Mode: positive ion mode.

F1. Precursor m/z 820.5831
146.9819[26]|184.0729[100]
185.0785[8]|621.4902[12] <C41H65O4+ (C6H18NO4P lost)>
622.4799[5]|625.5305[5]
626.5305[5]|645.4894[7] <C36H70O7P+ (C11H13NO lost)>
647.4985[9] <C36H72O7P+ (C11H11NO lost)>|648.5001[7] <C35H71NO7P+ (C12H12O lost)>
745.4775[13]|746.4810[5]
749.4941[4]|750.4925[4]
750.5272[4]|761.4480[4]
769.4871[8]|770.4899[7]
771.4926[8]|772.4884[6]
773.5051[5]|804.5468[14] <C46H79NO8P+ (CH4 lost)>
805.5543[14]|806.5627[5] <C46H81NO8P+ (CH2 lost)>
808.5814[17]|809.5697[7]
810.6168[4]|820.5740[10] <C47H83NO8P+ precursor>
Annotation?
C47H83NO8P+; most likely C47H82NO8P as [M+H]+. No structure assigned. Retention time: 611 s.

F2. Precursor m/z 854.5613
131.0868[9] <C10H11+>|146.9795[86]
147.9841[5]|184.0746[52]
247.2419[5] <C18H31+>|467.2332[10]
467.2606[9]|599.4910[9]
645.4841[5]|649.4707[9]
649.5200[18]|650.5082[11]
671.3185[5]|671.3520[6]
671.4373[26]|671.4947[100]
671.6155[5]|672.5030[42]
673.5258[11]|674.5325[8]
783.5680[6]|795.2394[9]
795.3974[8]|795.4924[47] <C45H73NaO8P+ (C3H9N lost)>
796.4409[8]|796.4965[13]
797.4929[5]|854.5629[36]
What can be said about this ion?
C48H82NNaO8P+; most likely C48H82NO8P as [M+Na]+. No structure assigned. Retention time: 560 s.

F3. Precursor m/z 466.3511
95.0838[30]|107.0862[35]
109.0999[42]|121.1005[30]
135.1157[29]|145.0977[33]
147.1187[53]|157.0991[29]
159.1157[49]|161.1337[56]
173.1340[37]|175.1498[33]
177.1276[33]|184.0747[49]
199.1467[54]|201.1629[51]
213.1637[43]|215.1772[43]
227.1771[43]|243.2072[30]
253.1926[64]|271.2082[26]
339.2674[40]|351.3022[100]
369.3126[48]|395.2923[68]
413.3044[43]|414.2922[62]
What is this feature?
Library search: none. No formula scored well. Fragments with one fitting formula: 107.0862 C8H11+. Retention time: 310 s.

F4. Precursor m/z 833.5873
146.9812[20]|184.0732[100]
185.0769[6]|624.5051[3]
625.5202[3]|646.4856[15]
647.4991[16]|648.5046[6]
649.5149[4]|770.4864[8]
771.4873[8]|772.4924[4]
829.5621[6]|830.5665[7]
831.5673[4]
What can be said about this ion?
A weak lead: PC 40:7, C48H82NO8P, [M+H]+. What was isolated is the M+1 isotope of that ion. Retention time: 583 s.

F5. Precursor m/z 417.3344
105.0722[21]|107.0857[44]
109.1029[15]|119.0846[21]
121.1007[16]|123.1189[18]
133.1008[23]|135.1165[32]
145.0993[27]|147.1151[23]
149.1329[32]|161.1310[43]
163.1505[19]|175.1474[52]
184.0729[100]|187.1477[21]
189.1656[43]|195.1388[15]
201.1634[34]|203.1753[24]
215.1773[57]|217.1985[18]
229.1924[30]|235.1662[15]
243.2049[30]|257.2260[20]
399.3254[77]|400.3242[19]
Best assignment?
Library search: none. No formula scored well. Precursor loses H2O to 399.3254. Fragments with one fitting formula: 149.1329 C11H17+, 107.0857 C8H11+. Retention time: 390 s.

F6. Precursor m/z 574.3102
98.9843[25] <H4O4P+>|104.1053[12] <C5H14NO+>
105.0729[6]|106.0544[7]
106.0720[6]|109.1005[8] <C8H13+>
119.0888[7]|121.0950[6]
131.0831[8]|133.1019[6] <C10H13+>
135.1140[10]|145.1026[9]
155.0070[8]|173.0230[38]
184.0728[100]|185.0746[8]
189.1633[7] <C14H21+>|213.1668[6]
242.0368[6]|251.0670[6]
313.2570[6]|315.2662[13] <C22H35O+>
316.2702[6]|386.2665[6]
389.3077[65] <C25H41O3+ (C3H8NO6P lost)>|390.3049[16]
402.3003[13] <C25H40NO3+ (C3H9O6P lost)>|572.3593[6]
What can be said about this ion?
A weak lead: LPS 22:4, C28H48NO9P, [M+H]+. Retention time: 375 s.

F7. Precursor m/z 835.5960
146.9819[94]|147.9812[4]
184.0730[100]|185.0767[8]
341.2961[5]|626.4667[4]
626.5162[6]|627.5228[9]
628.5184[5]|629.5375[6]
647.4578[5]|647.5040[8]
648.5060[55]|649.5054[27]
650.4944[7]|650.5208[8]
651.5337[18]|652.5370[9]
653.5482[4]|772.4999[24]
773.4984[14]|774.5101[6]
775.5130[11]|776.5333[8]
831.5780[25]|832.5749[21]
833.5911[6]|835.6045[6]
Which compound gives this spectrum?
Ion formula probably C46H86NNaO8P+. What was isolated is the M+1 isotope of that ion. Retention time: 617 s.

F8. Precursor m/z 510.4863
196.2050[24] <C13H26N+>|208.2049[100] <C14H26N+>
209.2130[15]|210.2142[3]
226.2168[21] <C14H28NO+>|264.2703[4]
508.4008[3]
Best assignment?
Likely the lipid Cer 32:1;O2 (C32H63NO3, [M+H]+). Retention time: 542 s.

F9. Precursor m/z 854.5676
95.0880[6]|146.9812[100] <C2H5NaO4P+>
164.9901[12]|184.0702[30]
256.1085[10]|257.1115[6]
265.2376[6]|513.2416[8]
599.4938[6]|600.5138[7]
649.5193[12]|650.4891[7]
650.5173[9]|651.5261[6]
671.3795[10]|671.5025[85]
672.5043[47]|673.4910[12]
723.4782[7]|783.5642[10]
784.5854[9]|795.4113[7]
795.4892[48] <C45H73NaO8P+ (C3H9N lost)>|796.4822[25] <C44H72NNaO8P+ (C4H10 lost)>
797.4830[10]|798.5051[7] <C44H74NNaO8P+ (C4H8 lost)>
799.5108[6]|854.5654[37] <C48H82NNaO8P+ precursor>
Annotation?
C48H82NNaO8P+; most likely C48H82NO8P as [M+Na]+. No structure assigned. Likely class: Glycerophospholipids. Retention time: 600 s.

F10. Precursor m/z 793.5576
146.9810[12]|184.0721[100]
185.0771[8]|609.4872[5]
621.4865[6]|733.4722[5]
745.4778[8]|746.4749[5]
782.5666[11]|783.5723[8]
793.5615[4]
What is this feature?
Ion formula probably C45H79NO8P+. What was isolated is the M+1 isotope of that ion. Retention time: 590 s.

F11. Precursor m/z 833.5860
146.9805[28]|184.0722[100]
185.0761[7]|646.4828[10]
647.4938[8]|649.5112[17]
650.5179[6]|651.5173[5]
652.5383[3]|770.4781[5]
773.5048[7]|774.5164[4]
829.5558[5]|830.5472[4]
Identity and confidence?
Likely the lipid PC 40:7 (C48H82NO8P, [M+H]+). What was isolated is the M+1 isotope of that ion. Retention time: 537 s.

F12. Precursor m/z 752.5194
146.9818[32]|184.0729[100]
185.0730[4]|547.4746[7] <C35H63O4+>
569.4529[16]|570.4549[5]
693.4437[10] <C39H66O8P+ (C3H9N lost)>|694.4563[4]
752.5157[10] <C42H75NO8P+ precursor>
Annotation?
Ion formula probably C42H75NO8P+. Retention time: 530 s.

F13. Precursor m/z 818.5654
146.9808[13]|184.0718[100]
185.0791[6] <C9H13O4+>|623.4846[3]
625.5260[4]|626.5143[4]
645.4865[15] <C36H70O7P+ (C11H11NO lost)>|646.4896[4]
749.4998[10]|750.5115[7] <C42H73NO8P+ (C5H8 lost)>
769.4846[14]|770.4159[3]
770.4725[5]|771.5038[4]
804.5602[7]|806.5203[5]
806.5805[5]|807.5677[3]
808.5781[20]|809.5901[14]
810.5399[3]
Best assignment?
Ion formula probably C47H81NO8P+. Retention time: 554 s.

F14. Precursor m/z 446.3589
152.0708[3] <C8H10NO2+>|180.0643[66] <C9H10NO3+>
181.0327[2]|181.0645[10] <C13H9O+>
182.0695[4]|195.0754[2]
222.1237[3]|237.1343[2]
250.1148[3]|264.1648[3]
443.3727[4]|444.3727[6]
444.4066[3]|446.3590[100] <C28H48NO3+ precursor>
What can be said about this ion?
Ion formula probably C28H48NO3+. This scan alone may not settle the call. Retention time: 591 s.

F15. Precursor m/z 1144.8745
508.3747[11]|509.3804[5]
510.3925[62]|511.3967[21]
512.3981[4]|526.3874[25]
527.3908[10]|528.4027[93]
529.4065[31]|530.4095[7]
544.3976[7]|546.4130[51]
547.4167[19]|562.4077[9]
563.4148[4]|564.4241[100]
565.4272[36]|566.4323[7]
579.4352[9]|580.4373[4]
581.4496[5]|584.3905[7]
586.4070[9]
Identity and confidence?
Ion formula probably C66H118N3O12+. This ion alone may not settle the call. Some main peaks are unassigned, so the spectrum may be mixed. Retention time: 352 s.

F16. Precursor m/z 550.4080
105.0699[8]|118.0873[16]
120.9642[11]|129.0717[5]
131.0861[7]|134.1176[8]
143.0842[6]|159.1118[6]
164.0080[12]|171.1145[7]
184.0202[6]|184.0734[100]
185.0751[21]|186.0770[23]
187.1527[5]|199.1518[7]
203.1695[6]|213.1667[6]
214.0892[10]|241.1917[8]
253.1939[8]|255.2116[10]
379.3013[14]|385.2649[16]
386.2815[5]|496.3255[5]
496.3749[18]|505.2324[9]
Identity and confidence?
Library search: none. No formula scored well. Precursor loses 3 H2O to 496.3749. Fragments with one fitting formula: 134.1176 C6H16NO2+, 131.0861 C10H11+, 118.0873 C5H12NO2+, 105.0699 C8H9+. Retention time: 344 s.

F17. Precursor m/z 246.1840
119.0875[1]|123.0765[1]
125.1326[1]|135.1137[1]
154.0355[1]|160.0780[1]
188.1075[2] <C12H14NO+ (C4H10 lost)>|190.1219[4] <C12H16NO+ (C4H8 lost)>
191.1204[1]|202.1233[5] <C13H16NO+ (C3H8 lost)>
203.1246[4]|204.1358[4] <C13H18NO+ (C3H6 lost)>
216.1402[23]|217.1442[12]
218.1199[1]|218.1483[2]
230.1534[19] <C15H20NO+ (CH4 lost)>|231.0938[1]
231.1259[3]|231.1602[16]
232.1627[3]|246.1830[100] <C16H24NO+ precursor>
What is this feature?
Ion formula probably C16H24NO+. This scan alone may not settle the call. Retention time: 409 s.

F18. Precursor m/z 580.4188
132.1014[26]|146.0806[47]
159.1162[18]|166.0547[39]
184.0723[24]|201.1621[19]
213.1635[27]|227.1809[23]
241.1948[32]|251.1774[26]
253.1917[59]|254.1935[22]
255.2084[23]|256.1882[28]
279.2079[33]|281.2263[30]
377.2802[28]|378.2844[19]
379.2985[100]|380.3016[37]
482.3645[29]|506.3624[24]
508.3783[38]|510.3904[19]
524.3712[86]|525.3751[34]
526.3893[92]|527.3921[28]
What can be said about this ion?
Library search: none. No formula scored well. Precursor loses 3 H2O to 526.3893. Fragments with one fitting formula: 146.0806 C6H12NO3+. Retention time: 330 s.

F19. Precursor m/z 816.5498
124.9983[3]|146.9794[9]
153.1383[63]|154.1407[4]
184.0719[100]|185.0750[7]
621.4901[8] <C41H65O4+ (C6H14NO4P lost)>|645.4857[7]
646.4965[4]|647.4941[3]
745.4758[5] <C43H70O8P+ (C4H9N lost)>|746.4733[3]
749.5074[4]|769.4797[8]
770.4766[3]|771.4979[4]
804.4630[4]|804.5398[13]
805.5417[7]|806.5488[4]
808.5783[8]|809.5665[4]
812.6036[5]|813.6175[3]
813.6700[3]
Which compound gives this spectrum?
C47H79NO8P+; most likely C47H78NO8P as [M+H]+. No structure assigned. Retention time: 594 s.

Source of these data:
Source given for the study: animalia
MS platform: maXis
Preparation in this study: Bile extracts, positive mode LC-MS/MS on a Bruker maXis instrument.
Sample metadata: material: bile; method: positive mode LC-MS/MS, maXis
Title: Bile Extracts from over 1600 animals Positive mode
